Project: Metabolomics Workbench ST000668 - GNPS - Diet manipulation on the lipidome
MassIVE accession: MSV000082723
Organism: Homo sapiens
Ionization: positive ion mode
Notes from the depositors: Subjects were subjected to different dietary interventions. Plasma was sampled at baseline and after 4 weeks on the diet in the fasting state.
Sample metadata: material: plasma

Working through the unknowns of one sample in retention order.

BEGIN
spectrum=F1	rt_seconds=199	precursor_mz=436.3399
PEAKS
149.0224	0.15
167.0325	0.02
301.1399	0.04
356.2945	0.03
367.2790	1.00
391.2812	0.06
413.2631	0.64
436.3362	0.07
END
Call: Composition C26H46NO4+; not identified further. A better scan would help confirm this. Much of the strong signal is not assigned to this ion.

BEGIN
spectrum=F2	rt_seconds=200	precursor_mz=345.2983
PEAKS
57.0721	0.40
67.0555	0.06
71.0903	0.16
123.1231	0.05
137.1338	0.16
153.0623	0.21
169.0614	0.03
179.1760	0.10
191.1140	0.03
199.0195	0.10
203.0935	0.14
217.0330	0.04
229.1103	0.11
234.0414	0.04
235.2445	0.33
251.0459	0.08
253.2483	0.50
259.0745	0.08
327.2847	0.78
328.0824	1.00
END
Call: Ion formula probably C20H41O4+. Much of the strong signal is not assigned to this ion.

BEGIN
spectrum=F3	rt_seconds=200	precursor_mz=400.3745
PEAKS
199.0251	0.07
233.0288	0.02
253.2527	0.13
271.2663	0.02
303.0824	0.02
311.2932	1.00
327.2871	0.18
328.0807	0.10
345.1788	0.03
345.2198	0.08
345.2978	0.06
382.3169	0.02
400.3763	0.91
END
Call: Ion formula probably C24H50NO3+. A better scan would help confirm this.
Assigned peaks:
  400.3763 = C24H50NO3+ (precursor)
  327.2871 = C20H39O3+ (C4H11N lost)
  311.2932 = C20H39O2+ (C4H11NO lost)
  253.2527 = C17H33O+

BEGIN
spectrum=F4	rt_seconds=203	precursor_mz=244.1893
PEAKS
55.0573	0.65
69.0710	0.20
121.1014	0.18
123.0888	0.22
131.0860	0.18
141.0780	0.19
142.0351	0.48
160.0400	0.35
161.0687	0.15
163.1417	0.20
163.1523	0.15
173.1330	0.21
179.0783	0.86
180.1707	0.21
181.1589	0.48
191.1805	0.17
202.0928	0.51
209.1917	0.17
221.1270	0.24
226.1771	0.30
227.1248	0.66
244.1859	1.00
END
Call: No annotation.

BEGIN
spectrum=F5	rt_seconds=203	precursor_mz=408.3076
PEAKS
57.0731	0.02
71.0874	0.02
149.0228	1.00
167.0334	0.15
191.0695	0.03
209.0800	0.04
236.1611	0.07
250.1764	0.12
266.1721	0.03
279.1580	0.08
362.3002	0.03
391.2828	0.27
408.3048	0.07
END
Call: Likely formula C24H38O4 ([M+NH4]+, ion C24H42NO4+).
Assigned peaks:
  391.2828 = C24H39O4+ (NH3 lost)
  279.1580 = C16H23O4+
  167.0334 = C8H7O4+
  149.0228 = C8H5O3+
Possible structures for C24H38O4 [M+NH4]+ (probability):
  Bis(2-ethylhexyl) terephthalate, CCCCC(CC)COC(=O)c1ccc(C(=O)OCC(CC)CCCC)cc1 (30%)
  bis(2-ethylhexyl) benzene-1,3-dicarboxylate, CCCCC(CC)COC(=O)c1cccc(C(=O)OCC(CC)CCCC)c1 (9%)
  dioctyl benzene-1,4-dicarboxylate, CCCCCCCCOC(=O)c1ccc(C(=O)OCCCCCCCC)cc1 (6%)
  bis(6-methylheptyl) benzene-1,3-dicarboxylate, CC(C)CCCCCOC(=O)c1cccc(C(=O)OCCCCCC(C)C)c1 (4%)
  dioctyl benzene-1,3-dicarboxylate, CCCCCCCCOC(=O)c1cccc(C(=O)OCCCCCCCC)c1 (4%)
  other (47%)

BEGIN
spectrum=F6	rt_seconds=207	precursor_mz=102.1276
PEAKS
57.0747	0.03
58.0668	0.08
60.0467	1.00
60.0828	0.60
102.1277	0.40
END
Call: Ion formula probably C6H16N+. Much of the strong signal is not assigned to this ion.

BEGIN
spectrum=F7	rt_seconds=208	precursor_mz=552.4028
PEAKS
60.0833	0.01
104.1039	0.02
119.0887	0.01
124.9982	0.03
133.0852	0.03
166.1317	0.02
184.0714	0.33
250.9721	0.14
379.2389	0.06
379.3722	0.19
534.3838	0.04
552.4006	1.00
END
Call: Composition C28H59NO7P+; not identified further.

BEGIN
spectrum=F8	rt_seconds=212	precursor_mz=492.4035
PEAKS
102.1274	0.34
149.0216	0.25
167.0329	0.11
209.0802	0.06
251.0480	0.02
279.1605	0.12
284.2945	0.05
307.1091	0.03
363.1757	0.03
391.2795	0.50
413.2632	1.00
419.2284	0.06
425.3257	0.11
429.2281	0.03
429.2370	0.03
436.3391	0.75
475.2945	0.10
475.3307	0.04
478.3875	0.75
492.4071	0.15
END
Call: Ion formula probably C30H54NO4+. A better scan would help confirm this.
Assigned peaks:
  492.4071 = C30H54NO4+ (precursor)
  478.3875 = C29H52NO4+ (CH2 lost)
  436.3391 = C26H46NO4+ (C4H8 lost)
  284.2945 = C18H38NO+
  279.1605 = C16H23O4+
  209.0802 = C11H13O4+
  167.0329 = C8H7O4+
  102.1274 = C6H16N+

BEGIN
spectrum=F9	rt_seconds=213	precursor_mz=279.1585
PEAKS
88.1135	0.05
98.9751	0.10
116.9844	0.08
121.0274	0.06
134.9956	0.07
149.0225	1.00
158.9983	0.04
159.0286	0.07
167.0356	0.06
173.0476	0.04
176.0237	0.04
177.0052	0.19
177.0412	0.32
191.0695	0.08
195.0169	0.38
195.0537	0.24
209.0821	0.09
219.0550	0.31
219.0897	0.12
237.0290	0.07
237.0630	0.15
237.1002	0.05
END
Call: Likely formula C16H22O4 ([M+H]+, ion C16H23O4+).

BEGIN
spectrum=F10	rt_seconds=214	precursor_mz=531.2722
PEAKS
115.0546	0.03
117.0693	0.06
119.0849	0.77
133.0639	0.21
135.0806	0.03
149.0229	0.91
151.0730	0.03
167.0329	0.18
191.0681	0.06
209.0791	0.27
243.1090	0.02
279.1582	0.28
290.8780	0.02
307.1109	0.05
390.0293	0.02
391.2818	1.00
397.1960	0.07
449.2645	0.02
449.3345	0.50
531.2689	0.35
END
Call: Ion formula probably C33H39O6+.
Assigned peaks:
  531.2689 = C33H39O6+ (precursor)
  397.1960 = C31H25+
  279.1582 = C16H23O4+
  209.0791 = C11H13O4+
  167.0329 = C8H7O4+
  149.0229 = C8H5O3+
  133.0639 = C9H9O+
  119.0849 = C9H11+
  117.0693 = C9H9+

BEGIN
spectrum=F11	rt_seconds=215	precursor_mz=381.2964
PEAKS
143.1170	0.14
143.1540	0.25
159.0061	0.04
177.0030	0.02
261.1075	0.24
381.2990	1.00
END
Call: Ion formula probably C21H42NaO4+. Another ion of the same compound would help confirm this.

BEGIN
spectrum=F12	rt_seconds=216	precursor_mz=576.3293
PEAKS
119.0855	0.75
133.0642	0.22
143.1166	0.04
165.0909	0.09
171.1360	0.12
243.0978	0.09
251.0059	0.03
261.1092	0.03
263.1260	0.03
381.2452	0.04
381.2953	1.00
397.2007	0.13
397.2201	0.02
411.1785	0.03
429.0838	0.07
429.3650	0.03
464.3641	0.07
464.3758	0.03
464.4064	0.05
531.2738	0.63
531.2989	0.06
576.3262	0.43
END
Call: Precursor loses C2H7N to 531.2738. By mass alone: 119.0855 C9H11+.

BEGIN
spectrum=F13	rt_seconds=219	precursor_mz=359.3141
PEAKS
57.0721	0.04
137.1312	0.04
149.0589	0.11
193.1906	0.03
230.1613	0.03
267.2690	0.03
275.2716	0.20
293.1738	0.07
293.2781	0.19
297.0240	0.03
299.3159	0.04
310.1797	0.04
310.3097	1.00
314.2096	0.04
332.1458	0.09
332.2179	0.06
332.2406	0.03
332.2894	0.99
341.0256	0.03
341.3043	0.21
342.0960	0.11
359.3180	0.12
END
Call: Ion formula probably C21H43O4+.
Assigned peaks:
  359.3180 = C21H43O4+ (precursor)
  341.3043 = C21H41O3+ (H2O lost)
  275.2716 = C20H35+ (CH8O4 lost)
  137.1312 = C10H17+

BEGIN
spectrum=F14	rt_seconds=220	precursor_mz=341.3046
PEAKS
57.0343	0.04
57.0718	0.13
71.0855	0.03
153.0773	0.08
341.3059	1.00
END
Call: Ion formula probably C21H41O3+.

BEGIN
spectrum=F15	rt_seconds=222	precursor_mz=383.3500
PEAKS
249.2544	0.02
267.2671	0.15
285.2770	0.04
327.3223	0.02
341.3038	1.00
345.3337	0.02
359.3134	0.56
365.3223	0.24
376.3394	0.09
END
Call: Ion formula probably C24H47O3+.
Assigned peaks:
  341.3038 = C21H41O3+ (C3H6 lost)
  267.2671 = C18H35O+

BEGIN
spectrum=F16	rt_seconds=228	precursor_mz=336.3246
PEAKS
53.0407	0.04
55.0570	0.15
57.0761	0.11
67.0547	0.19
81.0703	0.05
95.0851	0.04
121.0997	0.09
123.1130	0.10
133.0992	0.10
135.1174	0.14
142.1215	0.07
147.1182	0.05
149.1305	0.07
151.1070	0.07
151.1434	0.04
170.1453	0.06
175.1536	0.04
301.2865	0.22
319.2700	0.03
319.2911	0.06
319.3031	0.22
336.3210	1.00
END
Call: By mass alone: 135.1174 C10H15+, 95.0851 C7H11+, 81.0703 C6H9+, 67.0547 C5H7+.

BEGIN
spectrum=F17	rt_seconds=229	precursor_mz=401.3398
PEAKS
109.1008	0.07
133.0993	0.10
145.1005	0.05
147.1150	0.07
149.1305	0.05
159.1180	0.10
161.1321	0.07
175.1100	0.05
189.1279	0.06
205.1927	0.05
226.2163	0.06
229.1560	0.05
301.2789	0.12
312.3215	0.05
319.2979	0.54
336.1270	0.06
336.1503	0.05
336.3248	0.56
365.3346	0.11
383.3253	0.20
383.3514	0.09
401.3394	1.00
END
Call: Composition C27H45O2+; not identified further.

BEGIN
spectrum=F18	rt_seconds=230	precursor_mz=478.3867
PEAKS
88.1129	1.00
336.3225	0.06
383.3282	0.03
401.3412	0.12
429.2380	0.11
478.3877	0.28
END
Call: Ion formula probably C29H52NO4+.
Assigned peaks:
  478.3877 = C29H52NO4+ (precursor)
  401.3412 = C27H45O2+ (C2H7NO2 lost)
  88.1129 = C5H14N+

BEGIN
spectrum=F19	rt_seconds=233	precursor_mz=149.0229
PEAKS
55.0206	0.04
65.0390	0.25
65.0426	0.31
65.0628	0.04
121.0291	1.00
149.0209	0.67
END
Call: Precursor loses CO to 121.0291. By mass alone: 65.0390 C5H5+.

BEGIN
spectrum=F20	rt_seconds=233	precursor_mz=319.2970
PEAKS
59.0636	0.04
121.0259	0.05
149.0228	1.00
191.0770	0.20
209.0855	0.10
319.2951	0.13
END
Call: Ion formula probably C22H39O+. Another ion of the same compound would help confirm this. Much of the strong signal is not assigned to this ion.

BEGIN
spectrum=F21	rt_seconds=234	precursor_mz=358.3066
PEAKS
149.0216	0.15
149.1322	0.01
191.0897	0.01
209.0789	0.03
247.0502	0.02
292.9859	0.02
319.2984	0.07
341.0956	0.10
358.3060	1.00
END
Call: Ion formula probably C22H41NNaO+. Another ion of the same compound would help confirm this.

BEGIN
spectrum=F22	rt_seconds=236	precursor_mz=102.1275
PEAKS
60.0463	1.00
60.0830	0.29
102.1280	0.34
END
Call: Ion formula probably C6H16N+. Much of the strong signal is not assigned to this ion.
